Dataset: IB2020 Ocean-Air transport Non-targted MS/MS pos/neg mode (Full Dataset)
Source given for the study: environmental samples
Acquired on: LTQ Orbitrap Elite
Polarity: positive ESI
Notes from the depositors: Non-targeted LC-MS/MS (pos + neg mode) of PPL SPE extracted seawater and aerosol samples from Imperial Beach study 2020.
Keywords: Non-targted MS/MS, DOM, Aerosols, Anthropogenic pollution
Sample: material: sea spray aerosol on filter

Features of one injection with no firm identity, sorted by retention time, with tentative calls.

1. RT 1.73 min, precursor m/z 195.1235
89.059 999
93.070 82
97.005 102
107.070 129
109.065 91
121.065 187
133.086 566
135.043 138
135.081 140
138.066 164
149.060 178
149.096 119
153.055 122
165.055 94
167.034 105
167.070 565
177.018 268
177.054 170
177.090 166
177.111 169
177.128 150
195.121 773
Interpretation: Small ions: 138.066 C6H8N3O+, 133.086 C6H13O3+, 121.065 C8H9O+, 107.070 C4H11O3+, 89.059 C4H9O2+. Possible markers: 133.086 (polyethylene glycol unit), 89.059 (polyethylene glycol unit).

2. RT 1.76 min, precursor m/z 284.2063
89.059 442 C4H9O2+ loss of C8H21NO4
107.070 33
133.086 699 C6H13O3+ loss of C6H17NO3
151.096 101 C6H15O4+ loss of C6H15NO2
165.091 27
175.006 25
177.112 140
195.123 85 C8H19O5+ loss of C4H11NO
199.006 22
217.016 60
239.149 999 C10H23O6+ loss of C2H7N
242.995 63
252.181 21
261.004 86
266.102 32
267.291 20
Interpretation: Likely formula C12H26O6 ([M+NH4]+, ion C12H30NO6+).
Ranked candidates for C12H26O6 [M+NH4]+: 3,6,9,12,15-Pentaoxaheptadecan-1-ol, CCOCCOCCOCCOCCOCCO (51%); something else (49%)

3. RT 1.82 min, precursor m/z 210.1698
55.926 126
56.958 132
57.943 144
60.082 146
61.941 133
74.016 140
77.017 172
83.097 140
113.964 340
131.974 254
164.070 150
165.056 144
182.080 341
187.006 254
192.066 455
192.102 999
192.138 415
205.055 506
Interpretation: Ion formula probably C9H24NO4+. This ion alone may not settle the call.

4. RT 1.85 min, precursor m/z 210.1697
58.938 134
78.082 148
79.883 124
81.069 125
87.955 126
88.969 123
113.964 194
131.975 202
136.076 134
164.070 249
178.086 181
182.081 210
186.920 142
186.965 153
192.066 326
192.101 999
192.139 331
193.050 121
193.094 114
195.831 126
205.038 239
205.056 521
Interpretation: Ion formula C9H24NO4+; adduct and structure open. This ion alone may not settle the call.

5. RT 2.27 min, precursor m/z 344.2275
87.044 999 C4H7O2+
89.060 37
95.049 25
131.070 155 C6H11O3+
157.085 70 C8H13O3+ loss of C6H21NO5
175.096 439 C8H15O4+ loss of C6H19NO4
263.149 73 C12H23O6+ loss of C2H11NO2
281.158 37
Interpretation: [M+NH4]+ of C14H30O8; best candidate, uncertain: heptaethylene glycol, OCCOCCOCCOCCOCCOCCOCCO.
Ranked candidates for C14H30O8 [M+NH4]+: heptaethylene glycol, OCCOCCOCCOCCOCCOCCOCCO (66%); something else (34%)

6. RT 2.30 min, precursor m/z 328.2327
89.059 623 C4H9O2+
102.055 21
106.052 20
107.070 70 C4H11O3+
128.855 21
133.086 999 C6H13O3+ loss of C8H21NO4
151.096 59 C6H15O4+ loss of C8H19NO3
177.112 306 C8H17O4+ loss of C6H17NO3
180.188 21
195.122 104 C8H19O5+ loss of C6H15NO2
239.149 89 C10H23O6+ loss of C4H11NO
271.301 22
274.861 30
283.174 883 C12H27O7+ loss of C2H7N
310.132 32
310.164 33
310.201 25
Interpretation: [M+NH4]+ of C14H30O7; best candidate, uncertain: CCOCCOCCOCCOCCOCCOCCO. Class: Organooxygen compounds.
Ranked candidates for C14H30O7 [M+NH4]+: CCOCCOCCOCCOCCOCCOCCO (62%); something else (38%)

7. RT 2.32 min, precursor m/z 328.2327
58.912 23
67.051 25
89.059 657 C4H9O2+
98.046 24
107.069 59 C4H11O3+
128.069 27
133.086 999 C6H13O3+ loss of C8H21NO4
151.095 50 C6H15O4+ loss of C8H19NO3
163.857 26
177.112 341 C8H17O4+ loss of C6H17NO3
180.914 24
186.144 31
195.121 97
232.757 28
239.148 84 C10H23O6+ loss of C4H11NO
283.174 919 C12H27O7+ loss of C2H7N
310.163 31
Interpretation: [M+NH4]+ of C14H30O7; best candidate, uncertain: CCOCCOCCOCCOCCOCCOCCO. Class: Organooxygen compounds.
Ranked candidates for C14H30O7 [M+NH4]+: CCOCCOCCOCCOCCOCCOCCO (62%); something else (38%)

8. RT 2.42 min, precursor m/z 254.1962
59.049 49 C3H7O+ loss of C8H21NO4
67.038 55
89.059 105 C4H9O2+ loss of C7H19NO3
90.916 55
103.075 436 C5H11O2+ loss of C6H17NO3
104.049 51
133.086 348 C6H13O3+ loss of C5H15NO2
136.075 115
141.030 49
147.100 87
152.022 53
154.122 178 C9H16NO+ loss of C2H12O4
156.076 99
168.890 57
182.839 53
208.096 110
209.138 999 C9H21O5+ loss of C2H7N
234.963 57
236.091 226
236.126 200
236.165 91
241.182 51
Interpretation: Likely formula C11H24O5 ([M+NH4]+, ion C11H28NO5+).
Ranked candidates for C11H24O5 [M+NH4]+: 1-[2-[2-(2-ethoxyethoxy)ethoxy]ethoxy]-2-methoxyethane, CCOCCOCCOCCOCCOC (15%); something else (85%)

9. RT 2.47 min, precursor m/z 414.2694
70.065 7
88.075 10 C4H10NO+
114.091 22 C6H12NO+
132.102 202 C6H14NO2+
176.128 16 C8H18NO3+
220.154 111 C10H22NO4+ loss of C8H18O5
264.180 99 C12H26NO5+ loss of C6H14O4
308.204 6
352.232 65 C16H34NO7+ loss of C2H6O2
396.254 8
414.269 999 C18H40NO9+ (precursor)
Interpretation: Likely formula C18H39NO9 ([M+H]+, ion C18H40NO9+).
Ranked candidates for C18H39NO9 [M+H]+: OCCOCCOCCNCCOCCOCCOCCOCCOCCO (19%); OCCOCCOCCN(CCOCCOCCO)CCOCCOCCO (11%); OCCOCCOCCOCCOCCN(CCOCCO)CCOCCO (in silico) (3%); something else (67%)

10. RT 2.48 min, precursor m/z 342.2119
87.044 181 C4H7O2+
89.059 522 C4H9O2+
103.039 999 C4H7O3+
103.075 58 C5H11O2+
107.070 106 C4H11O3+
131.070 404 C6H11O3+
133.086 579 C6H13O3+
147.065 218 C6H11O4+ loss of C8H21NO4
163.096 172 C7H15O4+ loss of C7H17NO4
165.112 88 C7H17O4+ loss of C7H15NO4
175.096 273 C8H15O4+ loss of C6H17NO4
177.112 315 C8H17O4+ loss of C6H15NO4
191.091 143
195.123 93 C8H19O5+ loss of C6H13NO3
206.082 56
207.123 99 C9H19O5+ loss of C5H13NO3
239.149 74 C10H23O6+ loss of C4H9NO2
251.149 215 C11H23O6+ loss of C3H9NO2
269.159 245 C11H25O7+ loss of C3H7NO
279.146 134
295.894 90
297.154 597 C12H25O8+ loss of C2H7N
Interpretation: [M+NH4]+ of C14H28O8; a weak lead is CCOC(=O)COCCOCCOCCOCCOCCO or something close to it.
Ranked candidates for C14H28O8 [M+NH4]+: CCOC(=O)COCCOCCOCCOCCOCCO (42%); something else (58%)

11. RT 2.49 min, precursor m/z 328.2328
89.059 707 C4H9O2+
107.070 60 C4H11O3+
133.086 999 C6H13O3+ loss of C8H21NO4
134.089 34
151.096 47 C6H15O4+ loss of C8H19NO3
177.112 330 C8H17O4+ loss of C6H17NO3
195.122 95 C8H19O5+ loss of C6H15NO2
221.138 21
239.148 92 C10H23O6+ loss of C4H11NO
283.175 877 C12H27O7+ loss of C2H7N
284.178 75
Interpretation: [M+NH4]+ of C14H30O7; best candidate, uncertain: CCOCCOCCOCCOCCOCCOCCO.
Ranked candidates for C14H30O7 [M+NH4]+: CCOCCOCCOCCOCCOCCOCCO (63%); something else (37%)

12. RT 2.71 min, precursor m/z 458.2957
70.065 5
89.059 6 C4H9O2+
114.091 31 C6H12NO+
132.102 26 C6H14NO2+
176.128 94 C8H18NO3+
220.154 111 C10H22NO4+
264.180 138 C12H26NO5+ loss of C8H18O5
308.207 82 C14H30NO6+ loss of C6H14O4
352.233 49 C16H34NO7+ loss of C4H10O3
396.260 8
458.296 999 C20H44NO10+ (precursor)
Interpretation: Ion formula probably C20H44NO10+.

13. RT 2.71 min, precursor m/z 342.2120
79.019 62 C5H3O+
87.044 999 C4H7O2+
89.059 160 C4H9O2+
101.065 57
103.039 265 C4H7O3+
113.060 108 C6H9O2+
131.070 326 C6H11O3+
133.086 147 C6H13O3+
175.097 174 C8H15O4+ loss of C6H17NO4
177.113 69
211.057 65
213.773 62
233.924 61
264.140 86
278.103 64
Interpretation: Likely formula C14H28O8 ([M+NH4]+, ion C14H32NO8+).
Ranked candidates for C14H28O8 [M+NH4]+: CCOC(=O)COCCOCCOCCOCCOCCO (12%); formylmethyl hexaethylene glycol, O=CCOCCOCCOCCOCCOCCOCCO (9%); something else (79%)

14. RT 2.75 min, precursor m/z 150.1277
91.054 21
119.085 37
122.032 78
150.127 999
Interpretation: Ion formula C10H16N+; adduct and structure open.

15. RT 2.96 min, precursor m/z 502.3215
89.059 5 C4H9O2+
114.091 31 C6H12NO+
132.102 45 C6H14NO2+
176.128 17 C8H18NO3+
220.154 126 C10H22NO4+
264.180 130 C12H26NO5+
308.206 112 C14H30NO6+ loss of C8H18O5
352.232 91 C16H34NO7+ loss of C6H14O4
396.257 6 C18H38NO8+ loss of C4H10O3
440.283 12 C20H42NO9+ loss of C2H6O2
502.321 999 C22H48NO11+ (precursor)
Interpretation: Ion formula probably C22H48NO11+.
Ranked candidates for C22H47NO11 [M+H]+: OCCOCCOCCOCCNCCOCCOCCOCCOCCOCCOCCO (9%); OCCOCCOCCOCCOCCNCCOCCOCCOCCOCCOCCO (7%); OCCOCCOCCOCCOCCN(CCO)CCOCCOCCOCCOCCO (in silico) (3%); OCCOCCOCCOCCN(CCOCCOCCO)CCOCCOCCOCCO (in silico) (3%); something else (78%)

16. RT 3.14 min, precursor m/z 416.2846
87.044 25
89.059 735 C4H9O2+
90.063 27
107.070 67 C4H11O3+
131.070 23
133.086 999 C6H13O3+
134.089 51
151.096 24
177.112 306 C8H17O4+
178.115 24
221.138 33
239.149 32
283.175 50 C12H27O7+ loss of C6H15NO2
327.200 46 C14H31O8+ loss of C4H11NO
371.227 173 C16H35O9+ loss of C2H7N
372.230 33
Interpretation: Likely formula C18H38O9 ([M+NH4]+, ion C18H42NO9+). Class: Organooxygen compounds.
Ranked candidates for C18H38O9 [M+NH4]+: 3,6,9,12,15,18,21,24-octaoxahexacosan-1-ol, CCOCCOCCOCCOCCOCCOCCOCCOCCO (41%); something else (59%)

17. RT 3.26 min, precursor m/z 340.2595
209.164 134 C12H21N2O+ loss of C6H13NO2
227.175 143 C12H23N2O2+ loss of C6H11NO
322.248 999 C18H32N3O2+ loss of H2O
340.259 909 C18H34N3O3+ (precursor)
Interpretation: [M+H]+ of C18H33N3O3, probably O=C1CCCCCNC(=O)CCCCCNC(=O)CCCCCN1.
Ranked candidates for C18H33N3O3 [M+H]+: O=C1CCCCCNC(=O)CCCCCNC(=O)CCCCCN1 (75%); something else (25%)

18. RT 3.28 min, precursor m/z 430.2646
87.044 251 C4H7O2+
89.059 566 C4H9O2+
103.039 999 C4H7O3+
103.075 37
104.042 27
107.070 74 C4H11O3+
121.086 44 C5H13O3+
131.070 210 C6H11O3+
133.086 775 C6H13O3+
134.089 32
147.065 196 C6H11O4+
163.096 97 C7H15O4+
175.096 131 C8H15O4+
177.112 270 C8H17O4+
191.091 75 C8H15O5+
207.123 83 C9H19O5+
219.122 39
221.137 28
235.117 79 C10H19O6+ loss of C8H21NO4
253.164 36
339.200 43 C15H31O8+ loss of C3H9NO2
385.206 94 C16H33O10+ loss of C2H7N
Interpretation: [M+NH4]+ of C18H36O10; best candidate, uncertain: CCOC(=O)COCCOCCOCCOCCOCCOCCOCCO. Class: Carboxylic acids and derivatives.
Ranked candidates for C18H36O10 [M+NH4]+: CCOC(=O)COCCOCCOCCOCCOCCOCCOCCO (69%); COC(=O)CCOCCOCCOCCOCCOCCOCCOCCO (5%); something else (26%)

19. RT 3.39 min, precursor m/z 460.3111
87.044 39
89.059 763 C4H9O2+
90.063 34
107.070 58 C4H11O3+
131.070 30
133.086 999 C6H13O3+
134.089 60
177.112 280 C8H17O4+
178.115 24
221.138 32
239.148 24
283.175 24
371.227 23
415.253 70 C18H39O10+ loss of C2H7N
Interpretation: [M+NH4]+ of C20H42O10; best candidate, uncertain: PEG-10EO, CCOCCOCCOCCOCCOCCOCCOCCOCCOCCO. Class: Organooxygen compounds.
Ranked candidates for C20H42O10 [M+NH4]+: PEG-10EO, CCOCCOCCOCCOCCOCCOCCOCCOCCOCCO (55%); something else (45%)

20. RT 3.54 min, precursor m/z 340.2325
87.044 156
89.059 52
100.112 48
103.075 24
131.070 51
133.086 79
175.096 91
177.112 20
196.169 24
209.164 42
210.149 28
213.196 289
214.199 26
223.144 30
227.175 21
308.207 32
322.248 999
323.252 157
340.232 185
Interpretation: Ion formula probably C15H34NO7+. A better scan would help confirm this.

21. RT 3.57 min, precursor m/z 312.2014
87.044 999 C4H7O2+
89.059 641 C4H9O2+
103.075 109 C5H11O2+
107.070 115 C4H11O3+
121.086 49 C5H13O3+ loss of C8H17NO4
131.070 528 C6H11O3+ loss of C7H19NO4
133.086 848 C6H13O3+ loss of C7H17NO4
147.101 42 C7H15O3+ loss of C6H15NO4
157.086 34
163.096 27
175.096 655
177.112 189 C8H17O4+ loss of C5H13NO3
193.107 71 C8H17O5+ loss of C5H13NO2
207.122 47 C9H19O5+ loss of C4H11NO2
209.138 166 C9H21O5+ loss of C4H9NO2
219.122 89 C10H19O5+ loss of C3H11NO2
221.138 40 C10H21O5+ loss of C3H9NO2
263.148 36
280.175 46 C12H26NO6+ loss of CH4O
283.174 67 C12H27O7+ loss of CH3N
295.174 82 C13H27O7+ loss of NH3
312.201 362 C13H30NO7+ (precursor)
Interpretation: Likely formula C13H26O7 ([M+NH4]+, ion C13H30NO7+).
Ranked candidates for C13H26O7 [M+NH4]+: COCCOCCOCCOCCOCCC(=O)OC (29%); OCCOCCOCCOCCOCCOCC1CO1 (4%); COCCOCCOCCOCCOCCOCC=O (4%); something else (63%)

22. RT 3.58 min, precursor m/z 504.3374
87.044 53 C4H7O2+
89.059 839 C4H9O2+
90.063 47
107.070 66 C4H11O3+
131.070 37
133.086 999 C6H13O3+
134.089 99
151.096 21
177.112 254 C8H17O4+
178.115 34
221.138 30
239.148 21
459.278 29
Interpretation: [M+NH4]+ of C22H46O11; best candidate, uncertain: CCOCCOCCOCCOCCOCCOCCOCCOCCOCCOCCO. Class: Organooxygen compounds.
Ranked candidates for C22H46O11 [M+NH4]+: CCOCCOCCOCCOCCOCCOCCOCCOCCOCCOCCO (63%); OCCOCCOCCOCCOCCCCOCCOCCOCCOCCOCCO (3%); something else (34%)
